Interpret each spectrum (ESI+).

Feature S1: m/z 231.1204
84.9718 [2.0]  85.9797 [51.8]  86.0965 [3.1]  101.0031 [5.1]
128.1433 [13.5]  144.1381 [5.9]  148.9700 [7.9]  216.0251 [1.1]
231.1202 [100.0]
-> Best ion formula, uncertain: C9H20NaO5+. Another ion of the same compound would help confirm this. RT 0.7 min.

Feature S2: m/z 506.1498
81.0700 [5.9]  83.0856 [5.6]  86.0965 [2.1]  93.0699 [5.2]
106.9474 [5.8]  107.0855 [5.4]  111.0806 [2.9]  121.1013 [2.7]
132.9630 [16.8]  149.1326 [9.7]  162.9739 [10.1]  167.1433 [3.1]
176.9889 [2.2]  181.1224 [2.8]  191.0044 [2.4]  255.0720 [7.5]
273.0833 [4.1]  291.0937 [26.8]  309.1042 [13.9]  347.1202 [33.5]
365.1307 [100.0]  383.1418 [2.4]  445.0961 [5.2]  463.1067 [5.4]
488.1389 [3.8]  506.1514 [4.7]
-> Tentative formulas, best first: C20H28NO14+ 0.81. Under C20H28NO14+: assigned ions: 463.1067 C18H23O14+, 445.0961 C18H21O13+, 347.1202 C11H23O12+, 291.0937 C8H19O11+, 273.0833 C8H17O10+, 255.0720 C8H15O9+, 149.1326 C11H17+, 107.0855 C8H11+, 93.0699 C7H9+, 83.0856 C6H11+, 81.0700 C6H9+. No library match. RT 2.6 min.

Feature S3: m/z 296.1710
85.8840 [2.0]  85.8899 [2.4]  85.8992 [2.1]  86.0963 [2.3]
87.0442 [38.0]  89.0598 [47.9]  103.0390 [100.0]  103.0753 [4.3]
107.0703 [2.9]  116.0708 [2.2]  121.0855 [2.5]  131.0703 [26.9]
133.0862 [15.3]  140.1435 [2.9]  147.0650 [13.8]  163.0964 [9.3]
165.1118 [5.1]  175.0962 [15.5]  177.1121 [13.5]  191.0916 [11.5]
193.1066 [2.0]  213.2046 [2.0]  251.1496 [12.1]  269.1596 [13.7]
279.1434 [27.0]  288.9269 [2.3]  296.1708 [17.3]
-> [M+NH4]+ of C12H22O7; best candidate, uncertain: 1,4,7,10,13,16-hexaoxacyclooctadecan-2-one, O=C1COCCOCCOCCOCCOCCO1. (p = 0.66). RT 2.2 min.
Peak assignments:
87.0442 = C4H7O2+
89.0598 = C4H9O2+
103.0390 = C4H7O3+
103.0753 = C5H11O2+
131.0703 = C6H11O3+
133.0862 = C6H13O3+
147.0650 = C6H11O4+
163.0964 = C7H15O4+
165.1118 = C7H17O4+
175.0962 = C8H15O4+
177.1121 = C8H17O4+
191.0916 = C8H15O5+
251.1496 = C11H23O6+
269.1596 = C11H25O7+
279.1434 = C12H23O7+
296.1708 = precursor
Possible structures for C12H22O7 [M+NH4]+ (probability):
1,4,7,10,13,16-hexaoxacyclooctadecan-2-one, O=C1COCCOCCOCCOCCOCCO1: 66%
other: 34%

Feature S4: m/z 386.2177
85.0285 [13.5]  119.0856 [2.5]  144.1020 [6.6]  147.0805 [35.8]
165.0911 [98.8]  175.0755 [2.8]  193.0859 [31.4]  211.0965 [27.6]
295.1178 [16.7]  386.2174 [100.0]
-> Tentative formulas, best first: C19H32NO7+ 0.70. Under C19H32NO7+: peaks explained: 211.0965 C11H15O4+, 193.0859 C11H13O3+, 165.0911 C10H13O2+, 147.0805 C10H11O+, 85.0285 C4H5O2+. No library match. RT 2.7 min.

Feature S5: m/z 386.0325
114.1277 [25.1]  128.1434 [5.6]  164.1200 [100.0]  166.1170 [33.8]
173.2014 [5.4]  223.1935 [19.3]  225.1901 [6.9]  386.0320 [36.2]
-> By mass alone: 173.2014 C10H25N2+, 128.1434 C8H18N+, 114.1277 C7H16N+. No confident formula. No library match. RT 0.4 min.

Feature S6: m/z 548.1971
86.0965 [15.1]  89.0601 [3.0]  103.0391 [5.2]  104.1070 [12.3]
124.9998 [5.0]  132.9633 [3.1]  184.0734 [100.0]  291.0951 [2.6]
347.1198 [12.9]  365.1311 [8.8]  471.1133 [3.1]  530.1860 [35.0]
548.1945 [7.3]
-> Losses from the precursor: H2O to 530.1860. Tentative formulas, best first: C23H34NO14+ 0.79. Under C23H34NO14+: fragment formulas: 530.1860 C23H32NO13+, 347.1198 C11H23O12+, 104.1070 C5H14NO+, 103.0391 C4H7O3+, 86.0965 C5H12N+. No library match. RT 2.6 min.

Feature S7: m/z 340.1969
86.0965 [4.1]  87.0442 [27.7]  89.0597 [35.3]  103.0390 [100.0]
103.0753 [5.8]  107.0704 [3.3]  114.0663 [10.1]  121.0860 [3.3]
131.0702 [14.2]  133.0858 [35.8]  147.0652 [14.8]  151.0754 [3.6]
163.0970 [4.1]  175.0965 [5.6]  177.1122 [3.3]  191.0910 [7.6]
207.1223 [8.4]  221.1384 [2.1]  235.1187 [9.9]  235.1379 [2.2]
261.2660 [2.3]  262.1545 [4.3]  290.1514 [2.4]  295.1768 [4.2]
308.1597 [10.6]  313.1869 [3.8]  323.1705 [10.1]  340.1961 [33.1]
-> [M+NH4]+ of C14H26O8; best candidate, uncertain: 1,4,7,10,13,16,19-heptaoxacyclohenicosan-2-one, O=C1COCCOCCOCCOCCOCCOCCO1. (p = 0.63). RT 2.4 min.
Peak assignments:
87.0442 = C4H7O2+
89.0597 = C4H9O2+
103.0390 = C4H7O3+
103.0753 = C5H11O2+
131.0702 = C6H11O3+
133.0858 = C6H13O3+
147.0652 = C6H11O4+
163.0970 = C7H15O4+
175.0965 = C8H15O4+
191.0910 = C8H15O5+
207.1223 = C9H19O5+
235.1187 = C10H19O6+
295.1768 = C13H27O7+
323.1705 = C14H27O8+
340.1961 = precursor
Possible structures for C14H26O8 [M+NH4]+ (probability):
1,4,7,10,13,16,19-heptaoxacyclohenicosan-2-one, O=C1COCCOCCOCCOCCOCCOCCO1: 63%
other: 37%

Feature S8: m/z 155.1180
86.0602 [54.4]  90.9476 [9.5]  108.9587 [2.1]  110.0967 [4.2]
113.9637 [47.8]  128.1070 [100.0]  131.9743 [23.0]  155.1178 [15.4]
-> C8H15N2O+; most likely C8H14N2O as [M+H]+. No structure assigned. (p = 0.90). RT 1.9 min.
Peak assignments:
86.0602 = C4H8NO+
110.0967 = C7H12N+
128.1070 = C7H14NO+
155.1178 = precursor
Possible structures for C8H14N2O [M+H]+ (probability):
4-propan-2-ylmorpholine-3-carbonitrile, CC(C)N1CCOCC1C#N: 14%
2-methyl-2-morpholin-4-ylpropanenitrile, CC(C)(C#N)N1CCOCC1: 3%
other: 83%

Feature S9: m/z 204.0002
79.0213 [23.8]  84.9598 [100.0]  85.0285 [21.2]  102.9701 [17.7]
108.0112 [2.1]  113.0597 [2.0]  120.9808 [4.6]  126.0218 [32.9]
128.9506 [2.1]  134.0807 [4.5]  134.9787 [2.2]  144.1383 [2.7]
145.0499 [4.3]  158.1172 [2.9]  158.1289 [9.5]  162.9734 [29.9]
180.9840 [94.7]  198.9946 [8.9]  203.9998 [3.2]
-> Reads as inorganic or metal-containing ion. (p = 0.80). RT 0.4 min.

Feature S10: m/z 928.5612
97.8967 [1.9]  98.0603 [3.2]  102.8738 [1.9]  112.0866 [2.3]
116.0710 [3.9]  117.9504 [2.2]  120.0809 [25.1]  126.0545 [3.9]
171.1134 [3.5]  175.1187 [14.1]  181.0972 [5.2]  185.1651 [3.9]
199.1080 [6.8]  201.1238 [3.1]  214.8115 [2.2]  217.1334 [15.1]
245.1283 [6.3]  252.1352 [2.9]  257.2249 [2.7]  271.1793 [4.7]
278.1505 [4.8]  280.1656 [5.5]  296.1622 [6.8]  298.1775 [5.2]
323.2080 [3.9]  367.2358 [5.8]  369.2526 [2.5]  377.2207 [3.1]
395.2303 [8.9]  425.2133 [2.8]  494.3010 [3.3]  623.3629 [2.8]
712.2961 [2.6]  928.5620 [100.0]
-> By mass alone: 120.0809 C8H10N+, 116.0710 C5H10NO2+, 112.0866 C5H10N3+, 98.0603 C5H8NO+. Often a marker: 120.0809 (phenylalanine immonium); isomers are possible. No confident formula. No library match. RT 2.6 min.

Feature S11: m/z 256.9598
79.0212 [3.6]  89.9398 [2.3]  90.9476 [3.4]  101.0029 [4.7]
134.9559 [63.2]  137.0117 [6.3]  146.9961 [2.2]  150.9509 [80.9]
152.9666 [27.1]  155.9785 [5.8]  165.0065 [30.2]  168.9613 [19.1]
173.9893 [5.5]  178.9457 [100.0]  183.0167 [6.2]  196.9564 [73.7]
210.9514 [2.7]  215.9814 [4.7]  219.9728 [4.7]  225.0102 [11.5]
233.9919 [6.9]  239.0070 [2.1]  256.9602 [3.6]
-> Reads as inorganic or metal-containing ion. (p = 0.80). RT 0.4 min.

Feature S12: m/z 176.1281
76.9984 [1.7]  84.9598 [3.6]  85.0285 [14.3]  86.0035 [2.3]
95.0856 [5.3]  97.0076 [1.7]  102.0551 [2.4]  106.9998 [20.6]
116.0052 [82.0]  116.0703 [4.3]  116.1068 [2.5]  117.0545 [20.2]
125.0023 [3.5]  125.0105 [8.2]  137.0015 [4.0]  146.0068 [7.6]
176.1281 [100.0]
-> Ion formula C8H18NO3+; adduct and structure open. RT 0.4 min.

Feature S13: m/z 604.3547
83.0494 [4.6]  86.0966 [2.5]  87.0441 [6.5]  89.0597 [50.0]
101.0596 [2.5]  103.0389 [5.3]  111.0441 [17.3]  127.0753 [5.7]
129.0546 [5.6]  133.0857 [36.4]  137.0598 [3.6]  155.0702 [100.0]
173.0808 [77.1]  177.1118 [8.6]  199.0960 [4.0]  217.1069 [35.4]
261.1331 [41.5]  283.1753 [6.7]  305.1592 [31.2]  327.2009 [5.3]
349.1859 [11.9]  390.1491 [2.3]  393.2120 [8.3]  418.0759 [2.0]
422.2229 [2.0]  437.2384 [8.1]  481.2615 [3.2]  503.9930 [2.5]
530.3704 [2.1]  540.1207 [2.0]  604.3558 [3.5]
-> Tentatively O=C(O)CCCCC(=O)OCCOCCOCCOCCOCCOCCOCCOCCOCCOCCO or a related isomer (C26H50O14, [M+NH4]+). (p = 0.51). RT 2.9 min.
Peak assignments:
83.0494 = C5H7O+
87.0441 = C4H7O2+
89.0597 = C4H9O2+
103.0389 = C4H7O3+
111.0441 = C6H7O2+
127.0753 = C7H11O2+
129.0546 = C6H9O3+
133.0857 = C6H13O3+
155.0702 = C8H11O3+
173.0808 = C8H13O4+
177.1118 = C8H17O4+
217.1069 = C10H17O5+
261.1331 = C12H21O6+
283.1753 = C12H27O7+
305.1592 = C14H25O7+
327.2009 = C14H31O8+
604.3558 = precursor
Possible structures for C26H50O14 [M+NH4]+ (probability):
O=C(O)CCCCC(=O)OCCOCCOCCOCCOCCOCCOCCOCCOCCOCCO: 43%
other: 57%

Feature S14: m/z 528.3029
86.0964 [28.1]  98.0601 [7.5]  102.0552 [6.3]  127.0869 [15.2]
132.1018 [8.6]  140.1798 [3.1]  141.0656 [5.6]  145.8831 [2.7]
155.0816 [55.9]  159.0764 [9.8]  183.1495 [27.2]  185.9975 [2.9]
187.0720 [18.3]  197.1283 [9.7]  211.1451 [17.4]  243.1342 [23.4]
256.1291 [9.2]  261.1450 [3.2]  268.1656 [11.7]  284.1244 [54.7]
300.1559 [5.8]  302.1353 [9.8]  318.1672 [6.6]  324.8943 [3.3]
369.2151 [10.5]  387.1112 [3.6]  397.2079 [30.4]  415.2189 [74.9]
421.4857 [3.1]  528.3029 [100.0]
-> By mass alone: 159.0764 C6H11N2O3+, 141.0656 C6H9N2O2+, 127.0869 C6H11N2O+, 102.0552 C4H8NO2+, 86.0964 C5H12N+. Often a marker: 86.0964 (leucine or isoleucine immonium); isomers are possible. No confident formula. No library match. RT 2.6 min.

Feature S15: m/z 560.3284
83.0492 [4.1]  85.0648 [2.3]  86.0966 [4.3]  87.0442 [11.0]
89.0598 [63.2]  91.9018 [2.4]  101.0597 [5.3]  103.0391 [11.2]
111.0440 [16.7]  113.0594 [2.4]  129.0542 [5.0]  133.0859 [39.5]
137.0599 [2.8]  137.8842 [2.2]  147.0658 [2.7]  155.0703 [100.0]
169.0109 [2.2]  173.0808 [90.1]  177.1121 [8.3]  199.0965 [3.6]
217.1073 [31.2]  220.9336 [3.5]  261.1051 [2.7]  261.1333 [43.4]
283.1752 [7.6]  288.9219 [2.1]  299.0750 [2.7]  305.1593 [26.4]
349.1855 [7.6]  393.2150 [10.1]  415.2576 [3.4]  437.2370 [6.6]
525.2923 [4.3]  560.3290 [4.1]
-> Tentatively O=C(O)CCCCC(=O)OCCOCCOCCOCCOCCOCCOCCOCCOCCO or a related isomer (C24H46O13, [M+NH4]+). (p = 0.51). RT 2.9 min.
Peak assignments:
83.0492 = C5H7O+
87.0442 = C4H7O2+
89.0598 = C4H9O2+
101.0597 = C5H9O2+
103.0391 = C4H7O3+
111.0440 = C6H7O2+
129.0542 = C6H9O3+
133.0859 = C6H13O3+
155.0703 = C8H11O3+
173.0808 = C8H13O4+
177.1121 = C8H17O4+
217.1073 = C10H17O5+
261.1333 = C12H21O6+
283.1752 = C12H27O7+
305.1593 = C14H25O7+
525.2923 = C24H45O12+
560.3290 = precursor
Possible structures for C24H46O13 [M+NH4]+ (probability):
O=C(O)CCCCC(=O)OCCOCCOCCOCCOCCOCCOCCOCCOCCO: 41%
other: 59%

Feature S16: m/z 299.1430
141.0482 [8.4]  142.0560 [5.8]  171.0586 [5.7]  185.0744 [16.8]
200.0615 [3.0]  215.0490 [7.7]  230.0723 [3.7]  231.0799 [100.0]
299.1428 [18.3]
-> Losses from the precursor: C5H8 to 231.0799. Tentative formulas, best first: C14H23N2O3S+ 0.47. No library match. RT 2.6 min.

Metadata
Sample origin: Tunicata
MS platform: 6545 Q-TOF LC/MS
Preparation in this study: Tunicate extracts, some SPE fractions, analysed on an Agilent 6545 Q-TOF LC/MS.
Method: Agilent 6545 Q-TOF LC/MS
Material: tunicate
Data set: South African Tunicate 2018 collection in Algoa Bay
